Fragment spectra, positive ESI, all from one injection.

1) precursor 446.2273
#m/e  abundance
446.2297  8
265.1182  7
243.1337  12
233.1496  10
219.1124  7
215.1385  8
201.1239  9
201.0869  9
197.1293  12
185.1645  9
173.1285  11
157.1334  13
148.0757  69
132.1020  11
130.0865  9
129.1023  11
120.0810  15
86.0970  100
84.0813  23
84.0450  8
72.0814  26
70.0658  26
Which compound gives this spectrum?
Small ions: 130.0865 C6H12NO2+, 120.0810 C8H10N+, 86.0970 C5H12N+, 84.0813 C5H10N+, 84.0450 C4H6NO+, 72.0814 C4H10N+, 70.0658 C4H8N+. Commonly read as 86.0970 (leucine or isoleucine immonium), 84.0813 (lysine or pipecolate immonium), 70.0658 (proline immonium), though other structures fit. Tentative formulas, best first: C23H32N3O6+, score 0.30. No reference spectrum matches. tR 2.8 min.

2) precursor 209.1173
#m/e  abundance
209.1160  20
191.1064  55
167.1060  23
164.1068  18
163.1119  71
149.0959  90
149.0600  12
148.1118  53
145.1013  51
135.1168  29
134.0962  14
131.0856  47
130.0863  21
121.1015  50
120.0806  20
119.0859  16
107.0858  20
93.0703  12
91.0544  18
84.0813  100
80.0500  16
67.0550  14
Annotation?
Precursor loses H2O to 191.1064, CH2O2 to 163.1119, C2H4O2 to 149.0959, CH2O2 + H2O to 145.1013. Small ions: 148.1118 C10H14N+, 145.1013 C11H13+, 135.1168 C10H15+, 134.0962 C9H12N+, 131.0856 C10H11+, 121.1015 C9H13+, 119.0859 C9H11+, 107.0858 C8H11+, 93.0703 C7H9+, 91.0544 C7H7+, 84.0813 C5H10N+, 67.0550 C5H7+. Commonly read as 91.0544 (benzyl or tropylium), 84.0813 (lysine or pipecolate immonium), though other structures fit. No formula scored well. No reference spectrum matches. tR 2.7 min.

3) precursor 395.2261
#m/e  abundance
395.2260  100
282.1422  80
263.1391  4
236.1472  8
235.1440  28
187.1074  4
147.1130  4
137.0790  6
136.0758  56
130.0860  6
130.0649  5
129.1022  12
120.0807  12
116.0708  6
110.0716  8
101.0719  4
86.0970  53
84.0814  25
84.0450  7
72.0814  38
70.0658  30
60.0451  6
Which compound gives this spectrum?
Ion formula probably C17H32N4NaO5+. This ion alone may not settle the call. Confidence 0.71. tR 2.8 min.
Peaks: m/z 60.0451 C2H6NO+ | m/z 70.0658 C4H8N+ | m/z 72.0814 C4H10N+ | m/z 84.0450 C4H6NO+ | m/z 84.0814 C5H10N+ | m/z 86.0970 C5H12N+ | m/z 101.0719 C4H9N2O+ | m/z 110.0716 C5H8N3+ | m/z 116.0708 C5H10NO2+ | m/z 120.0807 C8H10N+ | m/z 129.1022 C6H13N2O+ | m/z 130.0649 C9H8N+ | m/z 130.0860 C6H12NO2+ | m/z 136.0758 C8H10NO+ | m/z 147.1130 C6H15N2O2+ | m/z 187.1074 C8H15N2O3+ | m/z 235.1440 C13H19N2O2+ | m/z 263.1391 C14H19N2O3+ | m/z 282.1422 C11H21N3NaO4+ | m/z 395.2260 C17H32N4NaO5+ precursor

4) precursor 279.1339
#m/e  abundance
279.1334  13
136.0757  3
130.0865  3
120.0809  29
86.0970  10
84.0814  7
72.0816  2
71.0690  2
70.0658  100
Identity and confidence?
Tentatively prolyltyrosine, O=C(O)C(Cc1ccc(O)cc1)NC(=O)C1CCCN1 or a related isomer (C14H18N2O4, [M+H]+). Likely class: Carboxylic acids and derivatives. Confidence 0.64. tR 2.6 min.
Peaks: m/z 70.0658 C4H8N+ | m/z 84.0814 C5H10N+ | m/z 86.0970 C5H12N+ | m/z 120.0809 C8H10N+ | m/z 279.1334 C14H19N2O4+ precursor
Structure candidates for C14H18N2O4 [M+H]+, most likely first: 0.64 prolyltyrosine, O=C(O)C(Cc1ccc(O)cc1)NC(=O)C1CCCN1 | 0.36 other

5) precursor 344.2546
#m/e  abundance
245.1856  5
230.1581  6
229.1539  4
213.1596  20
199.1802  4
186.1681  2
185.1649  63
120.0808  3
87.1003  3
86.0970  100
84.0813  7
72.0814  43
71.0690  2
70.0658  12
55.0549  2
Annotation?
Tentatively Val-Leu-Ile, CCC(C)C(NC(=O)C(CC(C)C)NC(=O)C(N)C(C)C)C(=O)O or a related isomer (C17H33N3O4, [M+H]+). Confidence 0.52. tR 2.8 min.
Peaks: m/z 70.0658 C4H8N+ | m/z 72.0814 C4H10N+ | m/z 84.0813 C5H10N+ | m/z 86.0970 C5H12N+ | m/z 185.1649 C10H21N2O+ | m/z 199.1802 C11H23N2O+ | m/z 213.1596 C11H21N2O2+ | m/z 245.1856 C12H25N2O3+ (C5H9NO lost)
Structure candidates for C17H33N3O4 [M+H]+, most likely first: 0.06 Val-Ile-Ile, CCC(C)C(NC(=O)C(NC(=O)C(N)C(C)C)C(C)CC)C(=O)O | 0.04 Val-Ile-Leu, CCC(C)C(NC(=O)C(N)C(C)C)C(=O)NC(CC(C)C)C(=O)O | 0.03 Val-Leu-Ile, CCC(C)C(NC(=O)C(CC(C)C)NC(=O)C(N)C(C)C)C(=O)O | 0.87 other

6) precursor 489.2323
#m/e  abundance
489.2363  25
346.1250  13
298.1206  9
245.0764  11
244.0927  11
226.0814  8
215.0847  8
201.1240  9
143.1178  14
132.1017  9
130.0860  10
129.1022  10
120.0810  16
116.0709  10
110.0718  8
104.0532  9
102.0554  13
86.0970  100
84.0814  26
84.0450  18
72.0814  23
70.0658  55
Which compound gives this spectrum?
Small ions: 120.0810 C8H10N+, 116.0709 C5H10NO2+, 102.0554 C4H8NO2+, 86.0970 C5H12N+, 84.0814 C5H10N+, 84.0450 C4H6NO+, 72.0814 C4H10N+, 70.0658 C4H8N+. Commonly read as 120.0810 (phenylalanine immonium), 86.0970 (leucine or isoleucine immonium), 84.0814 (lysine or pipecolate immonium), though other structures fit. No formula scored well. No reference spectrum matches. tR 2.8 min.

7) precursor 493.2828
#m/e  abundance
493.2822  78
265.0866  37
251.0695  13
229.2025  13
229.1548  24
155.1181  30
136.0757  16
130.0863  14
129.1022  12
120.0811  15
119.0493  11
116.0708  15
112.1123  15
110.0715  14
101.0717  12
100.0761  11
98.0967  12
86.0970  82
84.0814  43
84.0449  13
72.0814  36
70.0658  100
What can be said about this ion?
Ion formula probably C28H37N4O4+. Confidence 0.50. tR 2.7 min.
Peaks: m/z 70.0658 C4H8N+ | m/z 72.0814 C4H10N+ | m/z 84.0449 C4H6NO+ | m/z 84.0814 C5H10N+ | m/z 86.0970 C5H12N+ | m/z 98.0967 C6H12N+ | m/z 100.0761 C5H10NO+ | m/z 101.0717 C4H9N2O+ | m/z 110.0715 C5H8N3+ | m/z 112.1123 C7H14N+ | m/z 116.0708 C5H10NO2+ | m/z 119.0493 C8H7O+ | m/z 120.0811 C8H10N+ | m/z 129.1022 C6H13N2O+ | m/z 130.0863 C6H12NO2+ | m/z 136.0757 C8H10NO+ | m/z 155.1181 C8H15N2O+ | m/z 229.1548 C11H21N2O3+ | m/z 229.2025 C11H25N4O+ | m/z 265.0866 C17H13O3+ | m/z 493.2822 C28H37N4O4+ precursor
Structure candidates for C28H36N4O4 [M+H]+, most likely first: 0.21 O=C1C2c3cc(ccc3OC2c2ccc(O)cc2)C2CC(O)=NCCCN1CCCCNCCCN2 | 0.79 other

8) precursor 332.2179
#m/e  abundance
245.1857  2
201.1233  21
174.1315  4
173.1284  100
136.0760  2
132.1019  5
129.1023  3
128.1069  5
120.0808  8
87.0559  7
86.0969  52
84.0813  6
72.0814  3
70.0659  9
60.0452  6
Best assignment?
Tentatively Ser-Ile-Leu, CCC(C)C(NC(=O)C(N)CO)C(=O)NC(CC(C)C)C(=O)O or a related isomer (C15H29N3O5, [M+H]+). Likely class: Carboxylic acids and derivatives. Confidence 0.51. tR 2.7 min.
Peaks: m/z 60.0452 C2H6NO+ | m/z 70.0659 C4H8N+ | m/z 84.0813 C5H10N+ | m/z 86.0969 C5H12N+ | m/z 87.0559 C3H7N2O+ | m/z 120.0808 C8H10N+ | m/z 128.1069 C7H14NO+ | m/z 132.1019 C6H14NO2+ | m/z 173.1284 C8H17N2O2+ | m/z 201.1233 C9H17N2O3+
Structure candidates for C15H29N3O5 [M+H]+, most likely first: 0.16 Ser-Ile-Ile, CCC(C)C(NC(=O)C(NC(=O)C(N)CO)C(C)CC)C(=O)O | 0.10 Ser-Ile-Leu, CCC(C)C(NC(=O)C(N)CO)C(=O)NC(CC(C)C)C(=O)O | 0.04 Ser-Leu-Leu, CC(C)CC(NC(=O)C(CC(C)C)NC(=O)C(N)CO)C(=O)O | 0.04 Ser-Leu-Ile, CCC(C)C(NC(=O)C(CC(C)C)NC(=O)C(N)CO)C(=O)O | 0.66 other

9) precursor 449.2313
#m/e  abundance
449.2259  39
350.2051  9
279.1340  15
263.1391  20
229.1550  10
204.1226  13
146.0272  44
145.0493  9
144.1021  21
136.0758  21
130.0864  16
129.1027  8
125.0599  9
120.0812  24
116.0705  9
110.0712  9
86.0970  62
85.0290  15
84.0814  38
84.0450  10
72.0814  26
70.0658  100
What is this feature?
Small ions: 144.1021 C7H14NO2+, 129.1027 C6H13N2O+, 125.0599 C7H9O2+, 120.0812 C8H10N+, 116.0705 C5H10NO2+, 110.0712 C5H8N3+, 86.0970 C5H12N+, 85.0290 C4H5O2+, 84.0814 C5H10N+, 84.0450 C4H6NO+, 72.0814 C4H10N+, 70.0658 C4H8N+. Commonly read as 120.0812 (phenylalanine immonium), 86.0970 (leucine or isoleucine immonium), 84.0814 (lysine or pipecolate immonium), though other structures fit. No formula scored well. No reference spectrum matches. tR 2.7 min.

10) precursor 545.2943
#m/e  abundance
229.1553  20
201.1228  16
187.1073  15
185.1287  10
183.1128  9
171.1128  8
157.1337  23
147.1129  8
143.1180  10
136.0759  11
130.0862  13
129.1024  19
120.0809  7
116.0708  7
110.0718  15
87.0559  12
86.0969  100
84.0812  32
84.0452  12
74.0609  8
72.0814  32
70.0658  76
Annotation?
Small ions: 147.1129 C6H15N2O2+, 136.0759 C8H10NO+, 120.0809 C8H10N+, 116.0708 C5H10NO2+, 87.0559 C3H7N2O+, 86.0969 C5H12N+, 84.0812 C5H10N+, 84.0452 C4H6NO+, 74.0609 C3H8NO+, 72.0814 C4H10N+, 70.0658 C4H8N+. Commonly read as 86.0969 (leucine or isoleucine immonium), 84.0812 (lysine or pipecolate immonium), 70.0658 (proline immonium), though other structures fit. No formula scored well. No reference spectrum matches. tR 2.6 min.

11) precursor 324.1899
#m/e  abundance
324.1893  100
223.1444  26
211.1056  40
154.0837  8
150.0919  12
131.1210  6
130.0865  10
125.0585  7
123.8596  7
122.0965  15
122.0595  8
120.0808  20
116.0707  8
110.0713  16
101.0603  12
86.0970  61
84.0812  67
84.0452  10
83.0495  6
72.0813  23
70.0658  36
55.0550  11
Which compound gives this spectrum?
Ion formula probably C14H27N3NaO4+. This scan alone may not settle the call. Confidence 0.65. tR 2.8 min.
Peaks: m/z 55.0550 C4H7+ | m/z 70.0658 C4H8N+ | m/z 72.0813 C4H10N+ | m/z 83.0495 C5H7O+ | m/z 84.0452 C4H6NO+ | m/z 84.0812 C5H10N+ | m/z 86.0970 C5H12N+ | m/z 101.0603 C5H9O2+ | m/z 110.0713 C5H8N3+ | m/z 116.0707 C5H10NO2+ | m/z 120.0808 C8H10N+ | m/z 122.0595 C7H8NO+ | m/z 122.0965 C8H12N+ | m/z 130.0865 C6H12NO2+ | m/z 150.0919 C9H12NO+ | m/z 154.0837 C6H13NNaO2+ | m/z 211.1056 C8H16N2NaO3+ | m/z 223.1444 C12H19N2O2+ | m/z 324.1893 C14H27N3NaO4+ precursor

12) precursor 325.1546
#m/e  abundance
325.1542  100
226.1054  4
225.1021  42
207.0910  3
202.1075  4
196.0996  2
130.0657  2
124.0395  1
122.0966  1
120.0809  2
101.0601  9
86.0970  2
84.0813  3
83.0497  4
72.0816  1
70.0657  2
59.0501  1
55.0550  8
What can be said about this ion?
Tentative formulas, best first: C19H21N2O3+, score 0.86. Top candidate: [M+H]+ of C19H20N2O3. If C19H21N2O3+: assigned ions: 225.1021 C14H13N2O+, 207.0910 C14H11N2+, 120.0809 C8H10N+, 101.0601 C5H9O2+, 86.0970 C5H12N+, 84.0813 C5H10N+, 83.0497 C5H7O+, 70.0657 C4H8N+, 55.0550 C4H7+. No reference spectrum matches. tR 2.7 min.

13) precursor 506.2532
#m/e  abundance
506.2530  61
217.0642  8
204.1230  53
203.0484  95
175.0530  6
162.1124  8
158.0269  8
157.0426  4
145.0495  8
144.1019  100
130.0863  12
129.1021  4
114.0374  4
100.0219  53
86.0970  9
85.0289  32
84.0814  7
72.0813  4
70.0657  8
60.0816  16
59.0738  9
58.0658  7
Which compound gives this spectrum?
Small ions: 86.0970 C5H12N+, 85.0289 C4H5O2+, 84.0814 C5H10N+, 70.0657 C4H8N+, 60.0816 C3H10N+, 58.0658 C3H8N+. Commonly read as 85.0289 (the acylcarnitine marker), though other structures fit. Tentative formulas, best first: C22H40N3O8S+, score 0.14. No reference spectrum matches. tR 2.7 min.

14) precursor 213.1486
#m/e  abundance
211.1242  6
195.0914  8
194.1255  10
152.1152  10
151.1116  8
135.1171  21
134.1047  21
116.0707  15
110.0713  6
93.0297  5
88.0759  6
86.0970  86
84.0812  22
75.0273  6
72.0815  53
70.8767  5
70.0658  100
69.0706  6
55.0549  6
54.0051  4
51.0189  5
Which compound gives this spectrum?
Small ions: 135.1171 C10H15+, 69.0706 C5H9+, 55.0549 C4H7+. No formula scored well. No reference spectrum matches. tR 2.7 min.

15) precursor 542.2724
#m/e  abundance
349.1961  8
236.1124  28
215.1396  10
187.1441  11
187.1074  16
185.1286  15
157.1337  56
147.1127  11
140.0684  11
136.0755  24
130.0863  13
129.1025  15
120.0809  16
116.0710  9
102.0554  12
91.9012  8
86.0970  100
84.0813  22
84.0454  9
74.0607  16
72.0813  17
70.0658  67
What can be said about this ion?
Likely formula C25H39N3O10 ([M+H]+, ion C25H40N3O10+). This scan alone may not settle the call. Confidence 0.78. tR 2.8 min.
Peaks: m/z 70.0658 C4H8N+ | m/z 72.0813 C4H10N+ | m/z 74.0607 C3H8NO+ | m/z 84.0454 C4H6NO+ | m/z 84.0813 C5H10N+ | m/z 86.0970 C5H12N+ | m/z 102.0554 C4H8NO2+ | m/z 116.0710 C5H10NO2+ | m/z 120.0809 C8H10N+ | m/z 129.1025 C6H13N2O+ | m/z 130.0863 C6H12NO2+ | m/z 136.0755 C8H10NO+ | m/z 147.1127 C6H15N2O2+ | m/z 157.1337 C8H17N2O+ | m/z 185.1286 C9H17N2O2+ | m/z 187.1074 C8H15N2O3+ | m/z 187.1441 C9H19N2O2+ | m/z 215.1396 C10H19N2O3+ | m/z 236.1124 C9H18NO6+ | m/z 349.1961 C15H29N2O7+
Structure candidates for C25H39N3O10 [M+H]+, most likely first: 0.12 CCC(C)C(NC(=O)C(NCC(=O)C(O)C(O)C(O)CO)C(C)O)C(=O)NC(Cc1ccccc1)C(=O)O (in silico) | 0.88 other

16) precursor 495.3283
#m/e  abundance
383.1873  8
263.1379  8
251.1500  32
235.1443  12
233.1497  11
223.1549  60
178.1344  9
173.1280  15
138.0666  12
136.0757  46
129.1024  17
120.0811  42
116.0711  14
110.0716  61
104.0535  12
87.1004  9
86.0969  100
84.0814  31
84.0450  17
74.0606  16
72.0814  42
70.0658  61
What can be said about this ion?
Likely formula C24H42N6O5 ([M+H]+, ion C24H43N6O5+). Confidence 0.82. tR 2.8 min.
Peaks: m/z 70.0658 C4H8N+ | m/z 72.0814 C4H10N+ | m/z 74.0606 C3H8NO+ | m/z 84.0450 C4H6NO+ | m/z 84.0814 C5H10N+ | m/z 86.0969 C5H12N+ | m/z 110.0716 C5H8N3+ | m/z 116.0711 C5H10NO2+ | m/z 120.0811 C8H10N+ | m/z 129.1024 C6H13N2O+ | m/z 136.0757 C8H10NO+ | m/z 138.0666 C6H8N3O+ | m/z 173.1280 C8H17N2O2+ | m/z 178.1344 C10H16N3+ | m/z 233.1497 C10H21N2O4+ | m/z 235.1443 C13H19N2O2+ | m/z 251.1500 C12H19N4O2+

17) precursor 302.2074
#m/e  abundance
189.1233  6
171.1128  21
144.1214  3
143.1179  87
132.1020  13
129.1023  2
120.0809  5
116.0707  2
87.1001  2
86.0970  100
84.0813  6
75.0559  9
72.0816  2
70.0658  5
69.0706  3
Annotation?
Tentatively Gly-Leu-Ile, CCC(C)C(NC(=O)C(CC(C)C)NC(=O)CN)C(=O)O or a related isomer (C14H27N3O4, [M+H]+). Confidence 0.50. tR 2.6 min.
Peaks: m/z 70.0658 C4H8N+ | m/z 75.0559 C2H7N2O+ | m/z 84.0813 C5H10N+ | m/z 86.0970 C5H12N+ | m/z 120.0809 C8H10N+ | m/z 132.1020 C6H14NO2+ | m/z 143.1179 C7H15N2O+ | m/z 171.1128 C8H15N2O2+ | m/z 189.1233 C8H17N2O3+
Structure candidates for C14H27N3O4 [M+H]+, most likely first: 0.17 Gly-Ile-Ile, CCC(C)C(NC(=O)C(NC(=O)CN)C(C)CC)C(=O)O | 0.05 Gly-Leu-Ile, CCC(C)C(NC(=O)C(CC(C)C)NC(=O)CN)C(=O)O | 0.04 Gly-Ile-Leu, CCC(C)C(NC(=O)CN)C(=O)NC(CC(C)C)C(=O)O | 0.74 other

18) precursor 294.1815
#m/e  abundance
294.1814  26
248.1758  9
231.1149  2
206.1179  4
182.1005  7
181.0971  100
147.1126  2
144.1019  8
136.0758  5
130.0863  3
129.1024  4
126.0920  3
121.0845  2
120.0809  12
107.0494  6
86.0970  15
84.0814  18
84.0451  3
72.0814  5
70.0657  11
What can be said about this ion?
Ion formula probably C15H24N3O3+. Likely class: Carboxylic acids and derivatives. Confidence 0.69. tR 2.7 min.
Peaks: m/z 70.0657 C4H8N+ | m/z 72.0814 C4H10N+ | m/z 84.0814 C5H10N+ | m/z 86.0970 C5H12N+ | m/z 107.0494 C7H7O+ | m/z 120.0809 C8H10N+ | m/z 129.1024 C6H13N2O+ | m/z 136.0758 C8H10NO+ | m/z 144.1019 C7H14NO2+ | m/z 181.0971 C9H13N2O2+ | m/z 206.1179 C12H16NO2+ (C3H8N2O lost) | m/z 248.1758 C14H22N3O+ (CH2O2 lost) | m/z 294.1814 C15H24N3O3+ precursor

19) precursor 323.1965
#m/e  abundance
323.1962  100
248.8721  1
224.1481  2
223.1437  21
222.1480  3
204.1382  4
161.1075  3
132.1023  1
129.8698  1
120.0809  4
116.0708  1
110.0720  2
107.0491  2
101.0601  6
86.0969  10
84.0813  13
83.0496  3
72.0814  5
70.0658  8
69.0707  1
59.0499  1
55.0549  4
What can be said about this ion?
Tentative formulas, best first: C17H27N2O4+, score 0.66. If C17H27N2O4+: main product ions: 223.1437 C12H19N2O2+, 204.1382 C13H18NO+, 161.1075 C10H13N2+, 132.1023 C6H14NO2+, 120.0809 C8H10N+, 116.0708 C5H10NO2+, 107.0491 C7H7O+, 101.0601 C5H9O2+, 86.0969 C5H12N+, 84.0813 C5H10N+, 83.0496 C5H7O+, 72.0814 C4H10N+, 70.0658 C4H8N+, 69.0707 C5H9+, 59.0499 C3H7O+, 55.0549 C4H7+. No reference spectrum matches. tR 2.8 min.

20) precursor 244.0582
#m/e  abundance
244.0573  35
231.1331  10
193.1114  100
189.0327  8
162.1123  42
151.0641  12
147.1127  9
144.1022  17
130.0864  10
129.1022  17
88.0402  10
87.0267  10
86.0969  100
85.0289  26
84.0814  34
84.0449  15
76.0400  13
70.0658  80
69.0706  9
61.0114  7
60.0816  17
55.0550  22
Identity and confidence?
Ion formula C11H11NNaO4+; adduct and structure open. This ion alone may not settle the call. Much of the strong signal is not assigned to this ion. tR 2.7 min.

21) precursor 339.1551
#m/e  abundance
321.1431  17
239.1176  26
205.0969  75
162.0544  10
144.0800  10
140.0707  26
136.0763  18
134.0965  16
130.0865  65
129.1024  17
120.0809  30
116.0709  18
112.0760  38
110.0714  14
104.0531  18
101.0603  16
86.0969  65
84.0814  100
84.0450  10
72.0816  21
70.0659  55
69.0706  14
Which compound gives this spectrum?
Likely formula C16H22N2O6 ([M+H]+, ion C16H23N2O6+). Confidence 0.76. tR 2.8 min.
Peaks: m/z 69.0706 C5H9+ | m/z 70.0659 C4H8N+ | m/z 72.0816 C4H10N+ | m/z 84.0450 C4H6NO+ | m/z 84.0814 C5H10N+ | m/z 86.0969 C5H12N+ | m/z 101.0603 C5H9O2+ | m/z 112.0760 C6H10NO+ | m/z 116.0709 C5H10NO2+ | m/z 120.0809 C8H10N+ | m/z 129.1024 C6H13N2O+ | m/z 130.0865 C6H12NO2+ | m/z 134.0965 C9H12N+ | m/z 136.0763 C8H10NO+ | m/z 140.0707 C7H10NO2+ | m/z 144.0800 C10H10N+ | m/z 162.0544 C9H8NO2+ | m/z 205.0969 C11H13N2O2+ | m/z 239.1176 C15H15N2O+

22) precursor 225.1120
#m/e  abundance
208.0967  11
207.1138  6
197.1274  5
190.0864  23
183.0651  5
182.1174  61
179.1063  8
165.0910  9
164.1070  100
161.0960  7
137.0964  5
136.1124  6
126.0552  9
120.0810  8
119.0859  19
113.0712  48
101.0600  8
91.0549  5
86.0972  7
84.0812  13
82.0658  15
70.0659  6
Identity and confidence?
Small ions: 137.0964 C9H13O+, 120.0810 C8H10N+, 119.0859 C9H11+, 101.0600 C5H9O2+, 91.0549 C7H7+, 86.0972 C5H12N+, 84.0812 C5H10N+, 82.0658 C5H8N+, 70.0659 C4H8N+. No formula scored well. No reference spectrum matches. tR 2.7 min.

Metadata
Source: Rattus norvegicus
Instrument: Q Exactive
This injection: time: time point 1; method: C18 reverse phase, positive mode, Q Exactive; treatment: prebiotic diet (GOS and polydextrose); latitude and longitude as deposited: 42.06 N, 87.67 W; strain: Sprague Dawley; material: feces; extract: methanol-water methanol-water (1:1)
Title: ONR Primary - Stool and Plasma
Keywords: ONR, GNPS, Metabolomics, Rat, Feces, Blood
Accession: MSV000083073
